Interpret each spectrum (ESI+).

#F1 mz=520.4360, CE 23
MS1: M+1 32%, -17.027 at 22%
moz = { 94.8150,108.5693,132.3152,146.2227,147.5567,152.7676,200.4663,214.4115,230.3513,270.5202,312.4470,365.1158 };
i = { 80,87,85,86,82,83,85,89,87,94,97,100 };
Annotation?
Ion formula probably C32H58NO4+. A better scan would help confirm this. Some main peaks are unassigned, so the spectrum may be mixed. RT = 371 s

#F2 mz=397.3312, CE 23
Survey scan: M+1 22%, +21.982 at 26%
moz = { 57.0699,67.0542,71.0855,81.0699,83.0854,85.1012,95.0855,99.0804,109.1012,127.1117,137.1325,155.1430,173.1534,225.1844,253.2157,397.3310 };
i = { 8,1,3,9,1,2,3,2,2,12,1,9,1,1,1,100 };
annotation = ["C4H9+","C5H7+","C5H11+","C6H9+","C6H11+","C6H13+","C7H11+","C6H11O+","C8H13+","C8H15O+","C10H17+","C10H19O+","C10H21O2+","C14H25O2+","C16H29O2+","C24H45O4+ precursor"]
What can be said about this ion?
Composition C24H45O4+; not identified further. Class: Fatty Acyls. RT = 368 s.
Chance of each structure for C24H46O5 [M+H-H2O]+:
[2-(hydroxymethyl)-2-(octanoyloxymethyl)butyl] decanoate, CCCCCCCCCC(=O)OCC(CC)(CO)COC(=O)CCCCCCC, p=18%
something else, p=82%

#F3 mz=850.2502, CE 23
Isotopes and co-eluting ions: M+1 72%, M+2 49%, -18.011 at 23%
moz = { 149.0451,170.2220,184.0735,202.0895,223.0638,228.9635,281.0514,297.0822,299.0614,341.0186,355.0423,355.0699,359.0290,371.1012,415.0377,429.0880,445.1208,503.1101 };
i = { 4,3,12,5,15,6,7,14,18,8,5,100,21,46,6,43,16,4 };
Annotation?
Likely siloxane background ion. RT = 373 s

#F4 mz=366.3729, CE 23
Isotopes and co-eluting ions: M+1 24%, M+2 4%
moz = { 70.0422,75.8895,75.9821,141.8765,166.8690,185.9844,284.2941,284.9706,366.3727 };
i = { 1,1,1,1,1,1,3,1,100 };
annotation = ["","","","","","","C18H38NO+ (C6H10 lost)","","C24H48NO+ precursor"]
Which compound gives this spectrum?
Ion formula probably C24H48NO+. RT = 365 s.
Chance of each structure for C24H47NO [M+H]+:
N-cyclohexyloctadecanamide, CCCCCCCCCCCCCCCCCC(=O)NC1CCCCC1, p=17%
something else, p=83%

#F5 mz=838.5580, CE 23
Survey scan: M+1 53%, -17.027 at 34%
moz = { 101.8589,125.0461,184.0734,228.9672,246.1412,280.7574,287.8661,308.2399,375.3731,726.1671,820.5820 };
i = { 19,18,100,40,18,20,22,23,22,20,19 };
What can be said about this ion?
Ion C46H81NO10P+, likely [M+H]+ of C46H80NO10P; structure open. RT = 372 s

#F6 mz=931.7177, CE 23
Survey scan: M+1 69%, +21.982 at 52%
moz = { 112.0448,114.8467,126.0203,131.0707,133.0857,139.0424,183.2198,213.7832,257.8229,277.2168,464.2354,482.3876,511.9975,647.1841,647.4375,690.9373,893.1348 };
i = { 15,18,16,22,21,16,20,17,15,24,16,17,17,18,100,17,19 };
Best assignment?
No formula scored well. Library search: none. RT = 368 s

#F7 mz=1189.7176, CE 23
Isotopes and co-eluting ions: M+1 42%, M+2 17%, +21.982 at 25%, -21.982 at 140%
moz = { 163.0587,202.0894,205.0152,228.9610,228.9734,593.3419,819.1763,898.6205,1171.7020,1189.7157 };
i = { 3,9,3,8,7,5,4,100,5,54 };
annotation = ["","","","","","","","C47H89NNaO13+","","C58H106N2NaO21+ precursor"]
Annotation?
Ion C58H106N2NaO21+, likely [M+Na]+ of C58H106N2O21; structure open. Class: Sphingolipids. A better scan would help confirm this. RT = 368 s.
Chance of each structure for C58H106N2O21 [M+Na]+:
GM3 d18:1/17:0, CCCCCCCCCCCCCC=CC(O)C(COC1OC(CO)C(OC2OC(CO)C(O)C(OC3(C(=O)O)CC(O)C(NC(C)=O)C(C(O)C(O)CO)O3)C2O)C(O)C1O)NC(=O)CCCCCCCCCCCCCCCC, p=12%
GM3 d20:1/15:0, CCCCCCCCCCCCCCCC=CC(O)C(COC1OC(CO)C(OC2OC(CO)C(O)C(OC3(C(=O)O)CC(O)C(NC(C)=O)C(C(O)C(O)CO)O3)C2O)C(O)C1O)NC(=O)CCCCCCCCCCCCCC, p=4%
CCCCCCCCCCCCC=CC(O)C(COC1OC(CO)C(OC2OC(CO)C(O)C(OC3(C(=O)O)CC(O)C(NC(C)=O)C(C(O)C(O)CO)O3)C2O)C(O)C1O)NC(=O)CCCCCCCCCCCCCCCCC, p=3%
CCCCCCCCCCCCCCCCCC=CC(O)C(COC1OC(CO)C(OC2OC(CO)C(O)C(OC3(C(=O)O)CC(O)C(NC(C)=O)C(C(O)C(O)CO)O3)C2O)C(O)C1O)NC(=O)CCCCCCCCCCCC, p=3%
CCCCCCCCCCCCCCCCC=CC(O)C(COC1OC(CO)C(OC2OC(CO)C(O)C(OC3(C(=O)O)CC(O)C(NC(C)=O)C(C(O)C(O)CO)O3)C2O)C(O)C1O)NC(=O)CCCCCCCCCCCCC, p=3%
something else, p=75%

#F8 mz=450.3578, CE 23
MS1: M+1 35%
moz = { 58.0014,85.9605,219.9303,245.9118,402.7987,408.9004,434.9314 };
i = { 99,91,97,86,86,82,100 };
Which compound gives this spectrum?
Ion formula probably C27H48NO4+. A better scan would help confirm this. Some main peaks are unassigned, so the spectrum may be mixed. RT = 366 s

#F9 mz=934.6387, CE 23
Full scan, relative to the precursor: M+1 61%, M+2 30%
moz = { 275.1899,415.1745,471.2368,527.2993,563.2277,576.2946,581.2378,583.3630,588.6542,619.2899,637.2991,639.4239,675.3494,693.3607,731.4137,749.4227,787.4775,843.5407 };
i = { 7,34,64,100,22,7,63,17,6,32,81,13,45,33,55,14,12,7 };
annotation = ["","C23H27O7+","C27H35O7+","C31H43O7+","","C34H42NO7+","C32H37O10+","C35H51O7+","","","C36H45O10+","C39H59O7+","","","","","",""]
Best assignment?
Tentatively CC(C)(C)c1cc(CCC(=O)OCC(CO)(COC(=O)CCc2cc(C(C)(C)C)c(O)c(C(C)(C)C)c2)COC(=O)CCc2cc(C(C)(C)C)c(O)c(C(C)(C)C)c2)cc(C(C)(C)C)c1O or a related isomer (C56H84O10, [M+NH4]+). RT = 370 s.
Chance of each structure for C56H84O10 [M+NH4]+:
CC(C)(C)c1cc(CCC(=O)OCC(CO)(COC(=O)CCc2cc(C(C)(C)C)c(O)c(C(C)(C)C)c2)COC(=O)CCc2cc(C(C)(C)C)c(O)c(C(C)(C)C)c2)cc(C(C)(C)C)c1O, p=45%
something else, p=55%

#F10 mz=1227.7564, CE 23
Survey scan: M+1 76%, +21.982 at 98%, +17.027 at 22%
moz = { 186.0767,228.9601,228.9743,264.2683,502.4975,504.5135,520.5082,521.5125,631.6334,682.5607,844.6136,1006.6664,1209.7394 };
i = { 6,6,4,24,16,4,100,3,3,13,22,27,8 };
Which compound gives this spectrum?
Composition C60H111N2O23+; not identified further. Some main peaks are unassigned, so the spectrum may be mixed. RT = 372 s

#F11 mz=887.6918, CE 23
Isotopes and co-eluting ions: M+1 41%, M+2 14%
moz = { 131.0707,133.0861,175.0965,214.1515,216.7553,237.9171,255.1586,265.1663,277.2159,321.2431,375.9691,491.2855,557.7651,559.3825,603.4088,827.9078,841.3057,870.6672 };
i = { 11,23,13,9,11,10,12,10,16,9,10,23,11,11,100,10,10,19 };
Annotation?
Mass differences fit NH3 to 870.6672. No formula scored well. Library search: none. RT = 371 s

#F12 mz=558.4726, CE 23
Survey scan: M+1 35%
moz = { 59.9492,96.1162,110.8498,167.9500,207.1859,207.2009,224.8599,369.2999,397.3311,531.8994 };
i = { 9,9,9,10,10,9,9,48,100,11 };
annotation = ["","","","","","","","C22H41O4+","C24H45O4+",""]
What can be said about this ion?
Ion formula probably C32H64NO6+. RT = 364 s

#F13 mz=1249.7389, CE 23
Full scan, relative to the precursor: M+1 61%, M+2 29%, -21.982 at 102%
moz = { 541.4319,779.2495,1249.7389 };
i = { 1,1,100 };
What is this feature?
Ion formula probably C60H110N2NaO23+. A better scan would help confirm this. RT = 372 s

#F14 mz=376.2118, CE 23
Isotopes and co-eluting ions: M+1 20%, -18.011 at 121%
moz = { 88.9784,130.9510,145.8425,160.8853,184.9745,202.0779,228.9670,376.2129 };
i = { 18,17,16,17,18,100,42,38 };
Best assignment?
Ion formula probably C21H30NO5+. Another ion of the same compound would help confirm this. RT = 374 s

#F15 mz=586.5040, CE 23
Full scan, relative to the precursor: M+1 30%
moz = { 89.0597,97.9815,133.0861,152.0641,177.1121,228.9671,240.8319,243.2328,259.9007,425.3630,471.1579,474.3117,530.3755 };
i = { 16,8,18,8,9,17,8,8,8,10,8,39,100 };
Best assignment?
Composition C34H68NO6+; not identified further. A better scan would help confirm this. Some main peaks are unassigned, so the spectrum may be mixed. RT = 371 s

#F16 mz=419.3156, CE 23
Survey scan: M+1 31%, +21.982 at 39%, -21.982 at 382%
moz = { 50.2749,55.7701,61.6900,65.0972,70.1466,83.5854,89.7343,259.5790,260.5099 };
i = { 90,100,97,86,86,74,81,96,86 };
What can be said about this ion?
Composition C26H43O4+; not identified further. A better scan would help confirm this. Some main peaks are unassigned, so the spectrum may be mixed. RT = 368 s

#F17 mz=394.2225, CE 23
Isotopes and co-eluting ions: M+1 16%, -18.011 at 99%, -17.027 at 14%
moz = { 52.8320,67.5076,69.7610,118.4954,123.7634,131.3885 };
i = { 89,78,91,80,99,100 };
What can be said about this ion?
Ion formula probably C21H32NO6+. A better scan would help confirm this. RT = 373 s

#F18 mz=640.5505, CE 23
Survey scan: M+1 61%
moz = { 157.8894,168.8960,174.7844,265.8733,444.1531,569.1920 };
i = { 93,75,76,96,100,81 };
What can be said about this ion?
Likely inorganic or metal-containing ion. RT = 366 s

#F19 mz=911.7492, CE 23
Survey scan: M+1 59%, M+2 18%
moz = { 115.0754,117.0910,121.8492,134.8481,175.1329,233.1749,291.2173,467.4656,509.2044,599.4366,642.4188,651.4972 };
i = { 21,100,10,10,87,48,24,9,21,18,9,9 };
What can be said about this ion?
No formula scored well. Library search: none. RT = 364 s

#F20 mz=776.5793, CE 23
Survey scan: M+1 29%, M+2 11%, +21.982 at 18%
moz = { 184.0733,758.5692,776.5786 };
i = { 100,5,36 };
annotation = ["C5H15NO4P+","C42H81NO8P+ (H2O lost)","C42H83NO9P+ precursor"]
What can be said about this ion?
Likely the lipid PC O-34:2;O2 (C42H82NO9P, [M+H]+). RT = 367 s

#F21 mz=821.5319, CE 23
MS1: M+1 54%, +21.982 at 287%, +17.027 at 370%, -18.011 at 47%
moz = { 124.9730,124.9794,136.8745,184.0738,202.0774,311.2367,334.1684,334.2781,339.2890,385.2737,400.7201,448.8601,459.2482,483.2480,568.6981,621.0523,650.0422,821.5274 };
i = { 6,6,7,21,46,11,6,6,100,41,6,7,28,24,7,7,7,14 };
annotation = ["","","","C9H12O4+•","C16H10+•","C22H31O+","","","C21H39O3+","C25H37O3+","","","","","","","","C46H78O10P+ precursor"]
Annotation?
Ion C46H78O10P+, likely [M+H]+ of C46H77O10P; structure open. RT = 373 s

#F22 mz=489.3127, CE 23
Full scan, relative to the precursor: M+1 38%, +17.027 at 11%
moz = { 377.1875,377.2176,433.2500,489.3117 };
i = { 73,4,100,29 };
annotation = ["C21H30O4P+","","C25H38O4P+ (C4H8 lost)","C29H46O4P+ precursor"]
What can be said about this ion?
Ion C29H46O4P+, likely [M+H]+ of C29H45O4P; structure open. RT = 370 s.
Chance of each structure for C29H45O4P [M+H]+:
bis(2,4-ditert-butylphenyl) methyl phosphate, COP(=O)(Oc1ccc(C(C)(C)C)cc1C(C)(C)C)Oc1ccc(C(C)(C)C)cc1C(C)(C)C, p=28%
something else, p=72%

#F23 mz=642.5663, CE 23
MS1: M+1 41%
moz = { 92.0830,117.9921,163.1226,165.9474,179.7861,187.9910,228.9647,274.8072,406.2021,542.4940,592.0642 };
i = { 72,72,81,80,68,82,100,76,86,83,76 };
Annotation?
Ion formula probably C38H76NO6+. Some main peaks are unassigned, so the spectrum may be mixed. RT = 366 s

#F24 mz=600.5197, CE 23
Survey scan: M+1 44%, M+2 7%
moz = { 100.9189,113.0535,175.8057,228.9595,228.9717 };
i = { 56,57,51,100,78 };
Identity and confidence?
Likely inorganic or metal-containing ion. RT = 364 s

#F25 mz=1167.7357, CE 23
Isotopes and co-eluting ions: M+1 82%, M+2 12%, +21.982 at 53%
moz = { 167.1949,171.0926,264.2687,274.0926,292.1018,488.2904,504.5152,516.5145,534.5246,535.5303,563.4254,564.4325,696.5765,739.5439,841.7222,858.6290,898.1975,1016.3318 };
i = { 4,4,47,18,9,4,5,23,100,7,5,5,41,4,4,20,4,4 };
annotation = ["","","C18H34N+","C11H16NO7+","C11H18NO8+","","C34H66NO+","C35H66NO+","","","","","C41H78NO7+","","","C47H88NO12+","",""]
What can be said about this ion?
Composition C58H107N2O21+; not identified further. Class: Sphingolipids. RT = 367 s

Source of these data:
Organism: Homo sapiens
Acquired on: Thermo Orbitrap Exploris 240
Preparation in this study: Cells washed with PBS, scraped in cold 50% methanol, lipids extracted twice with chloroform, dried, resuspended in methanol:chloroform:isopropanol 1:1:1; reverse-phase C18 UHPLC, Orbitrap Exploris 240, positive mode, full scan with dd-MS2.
Treatment: mock infection
Strain: HFF-hTERT fibroblasts
Time: 24 hours post infection
Material: cultured fibroblast cells
Sample: infection status: Uninfected
Title: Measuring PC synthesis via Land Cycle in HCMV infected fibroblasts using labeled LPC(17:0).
